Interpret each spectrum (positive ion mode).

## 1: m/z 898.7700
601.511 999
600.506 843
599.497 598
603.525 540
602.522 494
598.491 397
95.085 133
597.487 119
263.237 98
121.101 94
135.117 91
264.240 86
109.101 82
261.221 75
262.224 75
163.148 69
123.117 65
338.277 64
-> Composition C57H102NO6+; not identified further. What was isolated is the M+2 isotope of that ion. Retention time: 26.9 min.

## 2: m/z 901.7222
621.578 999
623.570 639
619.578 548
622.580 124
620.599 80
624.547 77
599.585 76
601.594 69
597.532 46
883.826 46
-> Ion C57H98NaO6+, likely [M+Na]+ of C57H98O6; structure open. Likely class: Glycerolipids. This scan alone may not settle the call. Retention time: 26.9 min.
Annotated peaks: 623.570: C41H76NaO2+

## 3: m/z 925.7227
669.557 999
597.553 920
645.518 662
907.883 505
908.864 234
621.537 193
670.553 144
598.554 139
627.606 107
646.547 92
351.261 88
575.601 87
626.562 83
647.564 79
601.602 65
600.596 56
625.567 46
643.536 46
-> Ion C59H98NaO6+, likely [M+Na]+ of C59H98O6; structure open. Likely class: Glycerolipids. This scan alone may not settle the call. Retention time: 26.9 min.
Annotated peaks: 670.553: C43H74O5+•; 645.518: C42H70NaO3+

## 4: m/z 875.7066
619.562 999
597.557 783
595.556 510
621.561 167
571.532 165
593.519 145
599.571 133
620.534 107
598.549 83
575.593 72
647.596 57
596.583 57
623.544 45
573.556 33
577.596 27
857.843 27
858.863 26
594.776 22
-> Ion C55H96NaO6+, likely [M+Na]+ of C55H96O6; structure open. Likely class: Glycerolipids. This scan alone may not settle the call. Retention time: 27.0 min.
Annotated peaks: 621.561: C43H73O2+; 599.571: C39H76NaO2+

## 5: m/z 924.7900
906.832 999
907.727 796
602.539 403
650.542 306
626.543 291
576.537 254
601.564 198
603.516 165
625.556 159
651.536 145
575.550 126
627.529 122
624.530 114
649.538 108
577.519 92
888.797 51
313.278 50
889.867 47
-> Composition C59H104NO6+; not identified further. What was isolated is the M+2 isotope of that ion. Retention time: 27.0 min.

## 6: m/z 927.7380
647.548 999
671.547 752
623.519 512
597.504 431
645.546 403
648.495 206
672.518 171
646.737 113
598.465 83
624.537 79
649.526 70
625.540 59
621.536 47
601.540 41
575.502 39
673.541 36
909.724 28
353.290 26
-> Composition C59H100NaO6+; not identified further. This scan alone may not settle the call. Retention time: 27.0 min.

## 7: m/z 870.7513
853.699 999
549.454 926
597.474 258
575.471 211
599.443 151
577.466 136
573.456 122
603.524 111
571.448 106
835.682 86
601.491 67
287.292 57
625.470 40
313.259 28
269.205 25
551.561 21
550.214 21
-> Ion formula probably C55H100NO6+. Retention time: 27.1 min.

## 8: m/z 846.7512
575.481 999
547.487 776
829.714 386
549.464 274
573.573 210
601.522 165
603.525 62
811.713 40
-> Ion formula probably C53H100NO6+. Much of the strong signal is not assigned to this ion. Retention time: 27.1 min.

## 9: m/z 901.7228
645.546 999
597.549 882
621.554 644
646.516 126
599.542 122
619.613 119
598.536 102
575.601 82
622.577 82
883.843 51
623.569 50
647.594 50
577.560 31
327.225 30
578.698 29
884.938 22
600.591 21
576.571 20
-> Composition C57H98NaO6+; not identified further. This scan alone may not settle the call. Retention time: 27.1 min.

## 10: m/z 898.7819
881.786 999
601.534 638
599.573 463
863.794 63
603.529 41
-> Ion formula probably C57H104NO6+. This scan alone may not settle the call. Retention time: 27.2 min.

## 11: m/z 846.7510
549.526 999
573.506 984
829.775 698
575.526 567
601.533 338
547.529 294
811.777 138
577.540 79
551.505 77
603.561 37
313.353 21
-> Composition C53H100NO6+; not identified further. This scan alone may not settle the call. Retention time: 27.2 min.

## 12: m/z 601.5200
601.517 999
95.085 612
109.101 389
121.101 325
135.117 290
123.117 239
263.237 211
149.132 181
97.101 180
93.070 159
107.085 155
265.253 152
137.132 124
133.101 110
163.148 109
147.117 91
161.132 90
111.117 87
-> Ion C39H69O4+, likely [M+H-H2O]+ of C39H70O5; structure open. Retention time: 27.2 min.
Annotated peaks: 601.517: C39H69O4+ precursor; 265.253: C18H33O+; 263.237: C18H31O+; 163.148: C12H19+; 161.132: C12H17+; 149.132: C11H17+; 147.117: C11H15+; 137.132: C10H17+; 135.117: C10H15+; 133.101: C10H13+; 123.117: C9H15+; 121.101: C9H13+; 111.117: C8H15+; 109.101: C8H13+; 107.085: C8H11+; 97.101: C7H13+; 95.085: C7H11+; 93.070: C7H9+

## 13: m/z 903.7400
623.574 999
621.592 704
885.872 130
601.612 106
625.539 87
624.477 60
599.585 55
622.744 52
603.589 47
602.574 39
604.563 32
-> Ion C57H100NaO6+, likely [M+Na]+ of C57H100O6; structure open. Likely class: Glycerolipids. This scan alone may not settle the call. Retention time: 27.3 min.
Annotated peaks: 621.592: C42H78NaO+

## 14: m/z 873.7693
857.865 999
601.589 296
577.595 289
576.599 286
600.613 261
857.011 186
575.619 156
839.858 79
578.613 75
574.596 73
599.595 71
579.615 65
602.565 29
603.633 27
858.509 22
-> Ion formula probably C55H102NO6+. What was isolated is the M+1 isotope of that ion. Retention time: 27.3 min.

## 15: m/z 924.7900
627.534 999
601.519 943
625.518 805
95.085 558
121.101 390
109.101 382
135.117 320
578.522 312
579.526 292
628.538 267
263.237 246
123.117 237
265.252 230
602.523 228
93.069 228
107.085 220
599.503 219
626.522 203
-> Ion formula probably C59H104NO6+. Retention time: 27.3 min.

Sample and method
Species: Homo sapiens
Mass spectrometer: LTQ Velos ETD
Method: LC-MS/MS lipidomics, positive mode
Clinical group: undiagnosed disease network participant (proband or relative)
Material: blood plasma
Study: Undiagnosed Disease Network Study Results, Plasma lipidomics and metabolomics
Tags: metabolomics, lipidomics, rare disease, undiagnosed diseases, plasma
